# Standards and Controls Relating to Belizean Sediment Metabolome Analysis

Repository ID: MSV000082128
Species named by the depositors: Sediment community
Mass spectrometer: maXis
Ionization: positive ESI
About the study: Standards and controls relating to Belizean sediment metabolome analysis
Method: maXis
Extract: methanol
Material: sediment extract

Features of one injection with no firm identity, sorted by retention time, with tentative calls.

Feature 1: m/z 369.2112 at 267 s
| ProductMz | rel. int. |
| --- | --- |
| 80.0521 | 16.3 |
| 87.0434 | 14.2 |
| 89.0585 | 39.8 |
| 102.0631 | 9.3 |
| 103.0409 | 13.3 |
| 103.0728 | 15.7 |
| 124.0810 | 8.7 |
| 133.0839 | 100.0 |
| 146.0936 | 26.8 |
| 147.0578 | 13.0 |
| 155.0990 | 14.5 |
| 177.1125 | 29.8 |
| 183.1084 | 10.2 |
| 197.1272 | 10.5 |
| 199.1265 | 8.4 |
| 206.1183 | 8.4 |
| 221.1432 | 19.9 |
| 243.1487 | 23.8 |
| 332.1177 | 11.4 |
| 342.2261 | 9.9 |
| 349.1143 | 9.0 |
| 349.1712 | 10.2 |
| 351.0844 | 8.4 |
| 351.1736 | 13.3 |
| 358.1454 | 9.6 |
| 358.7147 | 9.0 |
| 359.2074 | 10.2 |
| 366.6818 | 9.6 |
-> Low-mass fragments fit 89.0585 C4H9O2+, 87.0434 C4H7O2+. Often a marker: 89.0585 (polyethylene glycol unit); isomers are possible.

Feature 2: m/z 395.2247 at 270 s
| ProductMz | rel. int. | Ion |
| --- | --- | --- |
| 80.0515 | 10.9 |  |
| 87.0420 | 20.5 |  |
| 89.0574 | 56.4 |  |
| 90.0595 | 11.5 |  |
| 102.0782 | 11.9 |  |
| 103.0508 | 15.1 |  |
| 133.0852 | 100.0 | C6H13O3+ |
| 134.0863 | 21.5 |  |
| 144.0749 | 70.5 | C5H10N3O2+ |
| 147.0517 | 11.9 |  |
| 155.0994 | 23.1 |  |
| 166.0895 | 51.9 |  |
| 177.1114 | 88.5 |  |
| 188.1026 | 65.7 | C7H14N3O3+ |
| 199.0929 | 12.2 | C6H11N6O2+ loss of C8H20O5 |
| 210.1149 | 37.2 |  |
| 221.1400 | 41.0 |  |
| 222.1474 | 12.2 |  |
| 254.1423 | 34.0 |  |
| 276.1506 | 16.3 |  |
| 309.2053 | 13.5 |  |
| 349.1695 | 15.1 | C13H25N4O7+ loss of CH6N2 |
| 353.2246 | 12.5 |  |
| 384.2413 | 57.4 |  |
| 384.7407 | 31.1 |  |
| 392.7559 | 11.5 |  |
| 393.2244 | 13.5 |  |
| 395.2234 | 33.3 | precursor |
-> Ion formula probably C14H31N6O7+. Another ion of the same compound would help confirm this.

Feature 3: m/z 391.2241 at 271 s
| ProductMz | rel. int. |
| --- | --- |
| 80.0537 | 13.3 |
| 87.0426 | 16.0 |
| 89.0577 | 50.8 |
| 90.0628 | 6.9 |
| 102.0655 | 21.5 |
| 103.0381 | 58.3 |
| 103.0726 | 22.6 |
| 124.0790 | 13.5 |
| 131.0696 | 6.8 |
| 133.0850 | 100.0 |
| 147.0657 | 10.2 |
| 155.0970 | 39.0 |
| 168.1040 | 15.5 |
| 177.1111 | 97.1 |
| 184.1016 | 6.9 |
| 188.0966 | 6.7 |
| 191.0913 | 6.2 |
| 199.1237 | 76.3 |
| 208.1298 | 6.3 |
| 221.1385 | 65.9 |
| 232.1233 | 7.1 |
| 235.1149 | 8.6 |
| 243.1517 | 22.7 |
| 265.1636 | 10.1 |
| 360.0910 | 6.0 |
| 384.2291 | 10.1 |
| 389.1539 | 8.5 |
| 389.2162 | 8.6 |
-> Reads as magnesium adduct ion (MgC14H36N2O7Na+).

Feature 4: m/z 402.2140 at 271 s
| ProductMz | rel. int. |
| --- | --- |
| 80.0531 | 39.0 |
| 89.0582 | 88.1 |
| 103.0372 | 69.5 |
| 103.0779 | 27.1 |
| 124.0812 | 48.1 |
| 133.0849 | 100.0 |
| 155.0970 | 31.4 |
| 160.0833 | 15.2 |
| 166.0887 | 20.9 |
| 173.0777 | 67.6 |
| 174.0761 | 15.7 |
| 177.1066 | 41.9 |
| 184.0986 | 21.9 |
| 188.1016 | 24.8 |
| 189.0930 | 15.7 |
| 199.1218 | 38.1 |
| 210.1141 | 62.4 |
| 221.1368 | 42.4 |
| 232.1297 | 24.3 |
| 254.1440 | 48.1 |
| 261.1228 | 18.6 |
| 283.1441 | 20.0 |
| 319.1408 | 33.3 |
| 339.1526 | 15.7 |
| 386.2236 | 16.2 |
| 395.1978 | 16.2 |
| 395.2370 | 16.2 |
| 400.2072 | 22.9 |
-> Low-mass fragments fit 174.0761 C8H8N5+, 133.0849 C6H13O3+. Often a marker: 133.0849 (polyethylene glycol unit); isomers are possible.

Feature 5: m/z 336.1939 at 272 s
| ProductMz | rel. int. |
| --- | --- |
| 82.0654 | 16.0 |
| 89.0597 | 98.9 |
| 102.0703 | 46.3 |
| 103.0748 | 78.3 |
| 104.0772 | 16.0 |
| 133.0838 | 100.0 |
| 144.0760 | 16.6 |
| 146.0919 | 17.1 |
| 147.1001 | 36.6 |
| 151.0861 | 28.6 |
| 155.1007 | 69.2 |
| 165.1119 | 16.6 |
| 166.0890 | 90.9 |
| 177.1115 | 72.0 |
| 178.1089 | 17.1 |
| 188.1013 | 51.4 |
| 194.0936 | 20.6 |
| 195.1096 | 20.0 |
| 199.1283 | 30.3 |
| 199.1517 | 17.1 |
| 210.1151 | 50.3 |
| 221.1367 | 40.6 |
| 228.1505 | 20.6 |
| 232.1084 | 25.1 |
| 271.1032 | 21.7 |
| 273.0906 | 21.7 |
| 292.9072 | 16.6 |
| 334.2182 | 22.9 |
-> Low-mass fragments fit 144.0760 C5H10N3O2+, 103.0748 C5H11O2+, 89.0597 C4H9O2+. Often a marker: 89.0597 (polyethylene glycol unit); isomers are possible.

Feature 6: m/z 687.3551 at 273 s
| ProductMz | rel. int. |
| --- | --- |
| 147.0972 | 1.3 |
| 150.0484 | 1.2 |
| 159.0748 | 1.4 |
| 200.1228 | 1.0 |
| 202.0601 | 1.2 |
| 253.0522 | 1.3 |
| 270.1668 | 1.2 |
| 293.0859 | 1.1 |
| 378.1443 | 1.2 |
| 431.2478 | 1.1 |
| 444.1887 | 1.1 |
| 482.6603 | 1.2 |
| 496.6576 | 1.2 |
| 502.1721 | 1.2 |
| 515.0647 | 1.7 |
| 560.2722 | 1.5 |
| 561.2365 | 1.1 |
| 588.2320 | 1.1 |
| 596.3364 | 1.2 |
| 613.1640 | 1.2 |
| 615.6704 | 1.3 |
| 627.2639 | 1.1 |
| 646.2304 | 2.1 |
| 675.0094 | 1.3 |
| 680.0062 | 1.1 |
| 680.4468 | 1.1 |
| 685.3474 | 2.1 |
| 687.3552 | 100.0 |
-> Ion formula probably C29H60KO15+. Another ion of the same compound would help confirm this.

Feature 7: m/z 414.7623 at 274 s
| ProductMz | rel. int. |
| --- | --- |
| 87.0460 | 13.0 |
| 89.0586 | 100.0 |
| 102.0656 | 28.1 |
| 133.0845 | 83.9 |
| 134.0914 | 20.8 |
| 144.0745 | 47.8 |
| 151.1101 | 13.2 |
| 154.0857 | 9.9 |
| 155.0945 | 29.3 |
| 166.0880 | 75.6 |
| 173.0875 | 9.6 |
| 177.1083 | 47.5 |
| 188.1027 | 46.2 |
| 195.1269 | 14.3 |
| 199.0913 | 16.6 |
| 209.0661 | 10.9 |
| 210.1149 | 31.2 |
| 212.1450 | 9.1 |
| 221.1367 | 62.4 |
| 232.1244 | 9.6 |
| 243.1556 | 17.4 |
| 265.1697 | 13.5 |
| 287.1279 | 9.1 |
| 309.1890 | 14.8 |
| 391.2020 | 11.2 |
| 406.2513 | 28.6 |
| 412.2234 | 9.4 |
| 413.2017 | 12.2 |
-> Low-mass fragments fit 154.0857 C8H12NO2+, 102.0656 C3H8N3O+, 89.0586 C4H9O2+. Often a marker: 89.0586 (polyethylene glycol unit); isomers are possible.

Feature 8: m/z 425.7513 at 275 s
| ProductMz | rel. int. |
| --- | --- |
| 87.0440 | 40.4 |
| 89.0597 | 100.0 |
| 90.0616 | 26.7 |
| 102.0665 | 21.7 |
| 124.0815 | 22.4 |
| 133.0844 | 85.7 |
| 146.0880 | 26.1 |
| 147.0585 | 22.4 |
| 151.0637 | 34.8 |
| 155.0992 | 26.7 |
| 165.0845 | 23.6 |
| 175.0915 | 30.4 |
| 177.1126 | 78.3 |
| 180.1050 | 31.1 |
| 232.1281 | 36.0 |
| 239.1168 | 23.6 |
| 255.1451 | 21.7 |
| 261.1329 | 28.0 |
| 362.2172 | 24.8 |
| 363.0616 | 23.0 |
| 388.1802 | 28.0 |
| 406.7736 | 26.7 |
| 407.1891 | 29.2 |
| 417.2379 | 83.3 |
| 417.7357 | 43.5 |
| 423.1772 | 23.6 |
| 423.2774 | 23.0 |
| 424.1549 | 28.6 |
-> Low-mass fragments fit 89.0597 C4H9O2+, 87.0440 C4H7O2+. Often a marker: 89.0597 (polyethylene glycol unit); isomers are possible.

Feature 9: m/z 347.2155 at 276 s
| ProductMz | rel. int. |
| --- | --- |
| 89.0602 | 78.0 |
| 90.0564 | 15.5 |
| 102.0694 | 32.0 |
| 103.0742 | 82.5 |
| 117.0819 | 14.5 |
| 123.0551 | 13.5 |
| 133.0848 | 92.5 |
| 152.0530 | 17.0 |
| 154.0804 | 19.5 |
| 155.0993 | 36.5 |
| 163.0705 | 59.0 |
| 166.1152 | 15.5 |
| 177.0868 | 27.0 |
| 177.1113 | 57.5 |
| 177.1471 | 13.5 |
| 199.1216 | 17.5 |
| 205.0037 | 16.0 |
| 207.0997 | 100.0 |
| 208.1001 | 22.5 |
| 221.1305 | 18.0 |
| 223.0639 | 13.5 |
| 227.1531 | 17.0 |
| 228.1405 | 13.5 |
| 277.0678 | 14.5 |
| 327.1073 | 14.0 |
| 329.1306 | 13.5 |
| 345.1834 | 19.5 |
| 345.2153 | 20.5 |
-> Low-mass fragments fit 133.0848 C6H13O3+, 123.0551 C6H7N2O+. Often a marker: 133.0848 (polyethylene glycol unit); isomers are possible.

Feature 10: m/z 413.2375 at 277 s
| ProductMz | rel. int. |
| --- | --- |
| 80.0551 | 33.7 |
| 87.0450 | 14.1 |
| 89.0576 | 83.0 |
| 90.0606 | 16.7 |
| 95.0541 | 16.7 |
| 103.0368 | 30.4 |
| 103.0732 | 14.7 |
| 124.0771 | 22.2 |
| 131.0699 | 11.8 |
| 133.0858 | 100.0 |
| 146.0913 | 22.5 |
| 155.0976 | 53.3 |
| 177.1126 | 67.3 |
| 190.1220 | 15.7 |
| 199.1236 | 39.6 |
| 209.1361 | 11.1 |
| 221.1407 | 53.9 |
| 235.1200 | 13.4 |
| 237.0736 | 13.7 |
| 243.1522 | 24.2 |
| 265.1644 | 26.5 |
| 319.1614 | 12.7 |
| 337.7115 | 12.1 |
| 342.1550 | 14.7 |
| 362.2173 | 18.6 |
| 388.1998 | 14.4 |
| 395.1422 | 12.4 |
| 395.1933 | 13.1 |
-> Reads as magnesium adduct ion (MgC15H39N3O6S+).

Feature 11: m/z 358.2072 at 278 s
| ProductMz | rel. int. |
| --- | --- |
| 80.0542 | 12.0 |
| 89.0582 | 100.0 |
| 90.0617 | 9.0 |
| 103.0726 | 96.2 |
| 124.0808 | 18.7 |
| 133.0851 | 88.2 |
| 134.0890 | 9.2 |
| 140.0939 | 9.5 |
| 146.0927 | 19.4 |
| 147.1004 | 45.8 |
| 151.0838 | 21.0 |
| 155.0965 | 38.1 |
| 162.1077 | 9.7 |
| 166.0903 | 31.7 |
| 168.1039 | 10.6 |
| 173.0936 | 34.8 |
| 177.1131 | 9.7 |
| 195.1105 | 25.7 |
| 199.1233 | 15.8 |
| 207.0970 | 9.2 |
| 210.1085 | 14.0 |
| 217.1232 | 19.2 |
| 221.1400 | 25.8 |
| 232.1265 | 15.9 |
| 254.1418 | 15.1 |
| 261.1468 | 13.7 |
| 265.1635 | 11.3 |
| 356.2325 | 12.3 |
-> Low-mass fragments fit 147.1004 C7H15O3+, 133.0851 C6H13O3+. Often a marker: 133.0851 (polyethylene glycol unit); isomers are possible.

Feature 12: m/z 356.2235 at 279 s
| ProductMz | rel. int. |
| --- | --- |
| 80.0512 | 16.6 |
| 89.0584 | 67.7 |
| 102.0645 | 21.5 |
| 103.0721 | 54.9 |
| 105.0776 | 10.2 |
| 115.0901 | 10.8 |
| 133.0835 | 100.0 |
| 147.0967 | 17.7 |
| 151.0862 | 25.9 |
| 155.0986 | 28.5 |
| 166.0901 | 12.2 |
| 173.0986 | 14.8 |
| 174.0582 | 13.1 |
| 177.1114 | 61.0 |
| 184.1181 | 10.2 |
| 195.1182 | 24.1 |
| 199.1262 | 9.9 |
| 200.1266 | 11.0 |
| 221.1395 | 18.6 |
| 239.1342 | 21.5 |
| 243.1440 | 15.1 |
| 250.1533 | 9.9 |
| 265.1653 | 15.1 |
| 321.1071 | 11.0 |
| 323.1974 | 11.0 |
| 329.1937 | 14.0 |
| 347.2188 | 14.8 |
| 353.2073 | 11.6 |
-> Low-mass fragments fit 151.0862 C8H11N2O+, 89.0584 C4H9O2+. Often a marker: 89.0584 (polyethylene glycol unit); isomers are possible.

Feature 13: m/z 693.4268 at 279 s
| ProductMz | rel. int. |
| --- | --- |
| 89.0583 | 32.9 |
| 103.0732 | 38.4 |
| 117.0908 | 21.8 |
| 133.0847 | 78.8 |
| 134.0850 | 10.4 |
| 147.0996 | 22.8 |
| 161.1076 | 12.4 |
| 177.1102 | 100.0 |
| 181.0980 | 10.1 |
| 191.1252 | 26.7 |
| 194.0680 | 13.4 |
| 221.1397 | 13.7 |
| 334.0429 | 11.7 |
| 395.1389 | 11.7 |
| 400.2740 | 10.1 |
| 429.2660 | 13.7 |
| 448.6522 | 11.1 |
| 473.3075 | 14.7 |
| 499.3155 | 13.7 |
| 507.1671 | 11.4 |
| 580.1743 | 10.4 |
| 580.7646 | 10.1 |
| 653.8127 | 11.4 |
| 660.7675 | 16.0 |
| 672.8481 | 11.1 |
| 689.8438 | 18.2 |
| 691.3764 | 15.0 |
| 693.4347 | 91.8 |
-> Low-mass fragments fit 117.0908 C6H13O2+.

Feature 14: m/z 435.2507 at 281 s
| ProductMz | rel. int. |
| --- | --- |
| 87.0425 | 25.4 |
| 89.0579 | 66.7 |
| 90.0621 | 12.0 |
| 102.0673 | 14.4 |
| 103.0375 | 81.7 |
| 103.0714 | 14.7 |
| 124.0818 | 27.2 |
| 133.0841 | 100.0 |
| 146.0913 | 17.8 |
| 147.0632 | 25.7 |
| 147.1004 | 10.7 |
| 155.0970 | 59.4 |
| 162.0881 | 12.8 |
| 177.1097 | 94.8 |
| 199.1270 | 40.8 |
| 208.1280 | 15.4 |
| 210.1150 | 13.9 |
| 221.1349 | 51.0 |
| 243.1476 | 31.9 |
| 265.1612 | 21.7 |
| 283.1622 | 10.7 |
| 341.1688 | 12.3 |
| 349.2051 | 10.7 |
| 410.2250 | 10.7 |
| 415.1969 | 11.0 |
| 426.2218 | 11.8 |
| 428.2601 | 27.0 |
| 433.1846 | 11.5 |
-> Low-mass fragments fit 147.1004 C7H15O3+, 146.0913 C5H12N3O2+.

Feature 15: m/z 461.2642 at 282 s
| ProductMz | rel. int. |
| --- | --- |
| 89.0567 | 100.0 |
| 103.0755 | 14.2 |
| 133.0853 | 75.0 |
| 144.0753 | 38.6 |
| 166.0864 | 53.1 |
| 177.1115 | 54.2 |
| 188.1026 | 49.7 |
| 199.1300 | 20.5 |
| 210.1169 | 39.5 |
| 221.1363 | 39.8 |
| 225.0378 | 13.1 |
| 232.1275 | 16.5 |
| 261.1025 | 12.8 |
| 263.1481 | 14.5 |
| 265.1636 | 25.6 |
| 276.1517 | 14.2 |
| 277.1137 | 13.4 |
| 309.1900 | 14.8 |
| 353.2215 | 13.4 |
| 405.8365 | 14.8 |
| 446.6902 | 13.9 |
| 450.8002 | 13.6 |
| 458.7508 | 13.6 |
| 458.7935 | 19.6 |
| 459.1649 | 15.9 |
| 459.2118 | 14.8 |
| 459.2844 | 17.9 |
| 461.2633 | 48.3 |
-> Low-mass fragments fit 144.0753 C5H10N3O2+, 133.0853 C6H13O3+. Often a marker: 133.0853 (polyethylene glycol unit); isomers are possible.

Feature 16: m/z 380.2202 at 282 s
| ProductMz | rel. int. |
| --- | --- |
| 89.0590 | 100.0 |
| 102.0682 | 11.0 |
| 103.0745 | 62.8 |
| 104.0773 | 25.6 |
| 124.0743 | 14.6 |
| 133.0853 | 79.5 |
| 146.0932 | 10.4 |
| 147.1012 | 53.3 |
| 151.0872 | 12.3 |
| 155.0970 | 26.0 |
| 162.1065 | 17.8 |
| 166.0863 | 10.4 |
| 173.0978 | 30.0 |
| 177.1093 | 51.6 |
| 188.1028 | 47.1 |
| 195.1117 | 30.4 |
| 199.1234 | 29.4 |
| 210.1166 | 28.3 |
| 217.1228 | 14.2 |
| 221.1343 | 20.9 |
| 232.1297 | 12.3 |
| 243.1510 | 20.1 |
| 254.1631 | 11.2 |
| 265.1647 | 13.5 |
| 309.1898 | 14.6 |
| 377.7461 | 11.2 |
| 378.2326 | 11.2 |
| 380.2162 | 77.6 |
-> Low-mass fragments fit 147.1012 C7H15O3+, 133.0853 C6H13O3+, 103.0745 C5H11O2+, 89.0590 C4H9O2+. Often a marker: 133.0853 (polyethylene glycol unit), 89.0590 (polyethylene glycol unit); isomers are possible. Candidate ion formulas, none certain: C16H34N3O5S+, score 0.23.

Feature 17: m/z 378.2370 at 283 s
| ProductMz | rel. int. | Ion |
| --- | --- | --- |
| 80.0531 | 16.4 |  |
| 89.0579 | 70.0 |  |
| 102.0688 | 11.6 |  |
| 103.0741 | 100.0 | C5H11O2+ |
| 124.0791 | 17.6 |  |
| 133.0847 | 92.6 |  |
| 146.0903 | 14.3 |  |
| 147.1026 | 29.5 | C10H13N+• |
| 151.0829 | 17.0 |  |
| 155.0970 | 11.8 |  |
| 166.0901 | 13.9 |  |
| 173.0955 | 33.8 | C12H13O+ |
| 177.0889 | 17.0 | C11H13O2+ |
| 177.1119 | 58.0 |  |
| 188.1036 | 16.6 |  |
| 191.1256 | 12.6 | C9H19O4+ loss of C11H13N3 |
| 195.1106 | 36.1 | C10H15N2O2+ loss of C10H17NO2 |
| 199.1234 | 23.4 |  |
| 207.0961 | 34.1 |  |
| 217.1219 | 12.4 |  |
| 221.1371 | 44.1 |  |
| 239.1267 | 14.5 | C13H19O4+ loss of C7H13N3 |
| 243.1471 | 16.7 | C15H19N2O+ loss of C5H13NO3 |
| 269.1347 | 16.0 | C12H19N3O4+• |
| 283.1503 | 23.4 | C13H21N3O4+• |
| 345.1888 | 19.4 |  |
| 369.2290 | 18.6 |  |
| 378.2367 | 34.5 | precursor |
-> Ion formula probably C20H32N3O4+.

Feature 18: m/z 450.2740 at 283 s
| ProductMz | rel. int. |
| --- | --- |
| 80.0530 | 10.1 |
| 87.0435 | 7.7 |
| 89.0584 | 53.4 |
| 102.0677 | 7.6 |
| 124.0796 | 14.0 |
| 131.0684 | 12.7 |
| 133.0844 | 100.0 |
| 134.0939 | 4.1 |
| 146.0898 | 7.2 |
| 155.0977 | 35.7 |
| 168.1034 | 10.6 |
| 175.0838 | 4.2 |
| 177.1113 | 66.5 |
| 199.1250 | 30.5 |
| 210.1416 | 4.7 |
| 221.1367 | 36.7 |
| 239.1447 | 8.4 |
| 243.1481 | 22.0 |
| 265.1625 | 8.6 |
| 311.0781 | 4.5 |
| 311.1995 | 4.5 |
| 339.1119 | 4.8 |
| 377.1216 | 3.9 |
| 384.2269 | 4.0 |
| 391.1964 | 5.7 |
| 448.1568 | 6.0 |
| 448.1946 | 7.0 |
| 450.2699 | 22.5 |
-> Low-mass fragments fit 89.0584 C4H9O2+, 87.0435 C4H7O2+. Often a marker: 89.0584 (polyethylene glycol unit); isomers are possible.

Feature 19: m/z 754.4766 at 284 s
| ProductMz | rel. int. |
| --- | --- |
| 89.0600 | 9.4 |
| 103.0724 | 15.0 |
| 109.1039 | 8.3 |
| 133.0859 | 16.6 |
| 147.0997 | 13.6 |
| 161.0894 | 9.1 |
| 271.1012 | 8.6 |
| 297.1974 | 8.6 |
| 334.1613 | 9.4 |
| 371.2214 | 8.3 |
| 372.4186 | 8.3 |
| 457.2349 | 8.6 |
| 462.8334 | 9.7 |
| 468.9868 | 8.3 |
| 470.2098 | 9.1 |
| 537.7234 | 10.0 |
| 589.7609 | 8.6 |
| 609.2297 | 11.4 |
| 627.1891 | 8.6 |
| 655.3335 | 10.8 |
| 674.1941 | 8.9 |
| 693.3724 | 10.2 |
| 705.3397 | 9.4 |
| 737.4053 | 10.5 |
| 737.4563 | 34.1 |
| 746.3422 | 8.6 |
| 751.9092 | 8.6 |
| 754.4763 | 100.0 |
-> Ion formula probably C33H72NO17+. A better scan would help confirm this.
